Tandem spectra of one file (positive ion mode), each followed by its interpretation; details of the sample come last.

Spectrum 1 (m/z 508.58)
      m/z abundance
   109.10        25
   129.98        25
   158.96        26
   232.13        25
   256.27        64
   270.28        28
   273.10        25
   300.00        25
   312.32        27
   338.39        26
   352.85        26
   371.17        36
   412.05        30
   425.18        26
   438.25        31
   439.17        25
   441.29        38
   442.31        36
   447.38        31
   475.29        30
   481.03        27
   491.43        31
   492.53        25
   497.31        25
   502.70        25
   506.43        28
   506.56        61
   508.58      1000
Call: Ion formula probably C35H74N+. This scan alone may not settle the call. Retention 694 s.

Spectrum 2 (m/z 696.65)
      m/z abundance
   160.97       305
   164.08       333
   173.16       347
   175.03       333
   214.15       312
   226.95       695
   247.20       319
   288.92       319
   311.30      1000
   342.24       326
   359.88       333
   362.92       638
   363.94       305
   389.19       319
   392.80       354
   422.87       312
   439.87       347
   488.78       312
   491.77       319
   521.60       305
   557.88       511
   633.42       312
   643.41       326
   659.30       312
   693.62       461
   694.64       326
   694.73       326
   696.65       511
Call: Ion formula probably C43H86NO5+. Retention 695 s.

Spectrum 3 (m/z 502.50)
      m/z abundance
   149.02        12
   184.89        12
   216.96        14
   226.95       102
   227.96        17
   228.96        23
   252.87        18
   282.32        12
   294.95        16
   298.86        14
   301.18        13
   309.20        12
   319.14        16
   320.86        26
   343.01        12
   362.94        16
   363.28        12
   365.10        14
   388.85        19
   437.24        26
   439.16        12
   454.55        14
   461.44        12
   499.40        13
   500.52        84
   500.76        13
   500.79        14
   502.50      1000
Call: Ion formula probably C32H65NNaO+. Another ion of the same compound would help confirm this. Retention 696 s.

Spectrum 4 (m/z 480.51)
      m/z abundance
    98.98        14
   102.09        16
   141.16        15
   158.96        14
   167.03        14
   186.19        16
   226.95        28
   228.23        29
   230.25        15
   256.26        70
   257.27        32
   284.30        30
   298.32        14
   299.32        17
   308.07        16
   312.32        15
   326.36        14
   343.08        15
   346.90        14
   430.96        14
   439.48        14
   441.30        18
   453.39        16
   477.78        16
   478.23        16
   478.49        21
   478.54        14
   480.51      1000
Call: Ion formula probably C32H66NO+. Retention 697 s.

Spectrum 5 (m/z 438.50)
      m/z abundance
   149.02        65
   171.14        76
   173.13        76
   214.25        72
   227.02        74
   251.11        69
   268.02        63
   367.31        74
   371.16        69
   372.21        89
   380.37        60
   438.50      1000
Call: Ion formula probably C30H64N+. This scan alone may not settle the call. Retention 703 s.

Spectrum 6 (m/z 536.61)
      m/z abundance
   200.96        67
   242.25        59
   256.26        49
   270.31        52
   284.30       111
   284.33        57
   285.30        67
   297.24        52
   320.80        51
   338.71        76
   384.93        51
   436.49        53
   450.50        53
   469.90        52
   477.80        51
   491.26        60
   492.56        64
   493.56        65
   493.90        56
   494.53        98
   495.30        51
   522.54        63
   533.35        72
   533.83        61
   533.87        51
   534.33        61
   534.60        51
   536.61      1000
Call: Ion formula probably C37H78N+. This spectrum alone may not be enough to confirm it. Retention 708 s.

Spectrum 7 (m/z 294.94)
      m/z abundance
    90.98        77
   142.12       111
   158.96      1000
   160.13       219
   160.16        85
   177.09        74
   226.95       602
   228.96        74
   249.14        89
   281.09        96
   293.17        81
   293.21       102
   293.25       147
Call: Likely inorganic or metal-containing ion. (p = 0.80). Retention 711 s.

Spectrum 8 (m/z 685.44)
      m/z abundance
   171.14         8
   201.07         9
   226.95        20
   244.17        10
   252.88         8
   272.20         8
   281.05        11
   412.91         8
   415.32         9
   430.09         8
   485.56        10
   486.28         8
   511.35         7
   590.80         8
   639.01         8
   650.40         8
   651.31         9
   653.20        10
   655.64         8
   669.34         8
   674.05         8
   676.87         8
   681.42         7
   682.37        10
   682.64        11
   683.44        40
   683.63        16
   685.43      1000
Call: Ion formula C42H63NaO4P+; adduct and structure open. Another ion of the same compound would help confirm this. Retention 713 s.

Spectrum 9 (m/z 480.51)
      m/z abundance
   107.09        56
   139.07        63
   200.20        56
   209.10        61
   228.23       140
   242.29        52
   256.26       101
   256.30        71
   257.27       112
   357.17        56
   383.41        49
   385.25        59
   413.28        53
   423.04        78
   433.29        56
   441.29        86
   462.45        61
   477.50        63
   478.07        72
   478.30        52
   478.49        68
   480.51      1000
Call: Ion formula probably C32H66NO+. Retention 718 s.

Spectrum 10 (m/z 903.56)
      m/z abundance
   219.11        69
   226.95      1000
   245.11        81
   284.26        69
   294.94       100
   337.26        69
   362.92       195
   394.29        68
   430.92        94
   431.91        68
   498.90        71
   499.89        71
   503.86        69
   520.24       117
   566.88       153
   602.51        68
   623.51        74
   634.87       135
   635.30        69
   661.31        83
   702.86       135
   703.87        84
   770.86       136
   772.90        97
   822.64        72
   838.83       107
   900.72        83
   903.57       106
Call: Ion formula probably C55H75N4O7+. This scan alone may not settle the call. Retention 730 s.

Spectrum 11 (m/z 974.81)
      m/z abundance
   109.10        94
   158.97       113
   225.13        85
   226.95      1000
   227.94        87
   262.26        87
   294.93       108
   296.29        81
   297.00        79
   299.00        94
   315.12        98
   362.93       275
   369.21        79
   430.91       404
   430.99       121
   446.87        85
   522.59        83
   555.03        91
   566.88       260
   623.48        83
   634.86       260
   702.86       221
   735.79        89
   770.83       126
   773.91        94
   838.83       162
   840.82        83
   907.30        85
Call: Ion formula probably C63H108NO6+. This scan alone may not settle the call. Retention 732 s.

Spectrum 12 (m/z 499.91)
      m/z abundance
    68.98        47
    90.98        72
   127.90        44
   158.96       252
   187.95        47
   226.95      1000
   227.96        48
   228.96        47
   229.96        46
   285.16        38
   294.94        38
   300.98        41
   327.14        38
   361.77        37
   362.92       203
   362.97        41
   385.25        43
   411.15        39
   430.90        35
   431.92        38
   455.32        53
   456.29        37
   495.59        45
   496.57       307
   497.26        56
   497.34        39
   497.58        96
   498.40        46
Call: Likely inorganic or metal-containing ion. (p = 0.80). Retention 736 s.

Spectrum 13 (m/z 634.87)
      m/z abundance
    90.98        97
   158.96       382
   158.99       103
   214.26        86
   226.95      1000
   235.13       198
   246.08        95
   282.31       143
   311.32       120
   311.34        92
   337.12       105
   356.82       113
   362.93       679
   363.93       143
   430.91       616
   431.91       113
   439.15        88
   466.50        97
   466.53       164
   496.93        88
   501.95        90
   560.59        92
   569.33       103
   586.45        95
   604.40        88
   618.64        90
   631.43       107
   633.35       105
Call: Likely inorganic or metal-containing ion. This scan alone may not settle the call. (p = 0.78). Retention 741 s.

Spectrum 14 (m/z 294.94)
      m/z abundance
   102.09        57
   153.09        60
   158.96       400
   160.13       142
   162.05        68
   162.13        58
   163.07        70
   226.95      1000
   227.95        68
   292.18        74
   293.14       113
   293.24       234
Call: Likely inorganic or metal-containing ion. (p = 0.80). Retention 742 s.

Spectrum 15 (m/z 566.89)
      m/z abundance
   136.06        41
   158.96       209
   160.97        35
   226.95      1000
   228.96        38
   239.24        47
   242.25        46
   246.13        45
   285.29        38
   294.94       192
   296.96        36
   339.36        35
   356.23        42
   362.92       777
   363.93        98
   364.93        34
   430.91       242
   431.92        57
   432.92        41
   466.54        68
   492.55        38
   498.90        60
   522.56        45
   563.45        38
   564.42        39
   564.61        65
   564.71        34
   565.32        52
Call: Likely inorganic or metal-containing ion. (p = 0.80). Retention 743 s.

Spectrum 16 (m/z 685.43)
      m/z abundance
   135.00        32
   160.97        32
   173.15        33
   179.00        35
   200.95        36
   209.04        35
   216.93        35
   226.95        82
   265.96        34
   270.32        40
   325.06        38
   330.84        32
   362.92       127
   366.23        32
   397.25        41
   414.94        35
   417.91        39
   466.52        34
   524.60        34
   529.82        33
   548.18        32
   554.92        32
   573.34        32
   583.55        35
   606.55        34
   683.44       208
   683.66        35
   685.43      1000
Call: Ion formula C42H63NaO4P+; adduct and structure open. Another ion of the same compound would help confirm this. Retention 745 s.

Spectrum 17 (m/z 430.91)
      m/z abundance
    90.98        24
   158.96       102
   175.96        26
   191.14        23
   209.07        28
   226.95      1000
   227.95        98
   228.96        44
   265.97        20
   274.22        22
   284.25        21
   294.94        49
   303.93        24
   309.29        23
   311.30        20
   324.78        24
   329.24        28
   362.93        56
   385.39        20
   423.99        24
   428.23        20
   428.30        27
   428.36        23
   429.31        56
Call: Likely inorganic or metal-containing ion. (p = 0.80). Retention 748 s.

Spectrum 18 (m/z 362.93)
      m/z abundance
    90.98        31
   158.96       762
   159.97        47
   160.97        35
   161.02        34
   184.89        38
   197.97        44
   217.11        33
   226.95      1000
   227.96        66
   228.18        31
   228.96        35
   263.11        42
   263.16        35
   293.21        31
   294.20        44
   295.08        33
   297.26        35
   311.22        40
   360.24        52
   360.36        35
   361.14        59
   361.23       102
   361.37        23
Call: Likely inorganic or metal-containing ion. (p = 0.80). Retention 749 s.

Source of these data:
Organism: Cyanobacteria
Acquired on: maXis
Preparation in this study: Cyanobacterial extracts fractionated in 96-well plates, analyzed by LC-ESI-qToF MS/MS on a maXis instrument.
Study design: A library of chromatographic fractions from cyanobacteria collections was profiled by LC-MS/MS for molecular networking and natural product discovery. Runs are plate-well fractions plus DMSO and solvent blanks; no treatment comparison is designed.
Method: LC-ESI-qToF MS/MS, maXis
Data set: Cyanobacteria
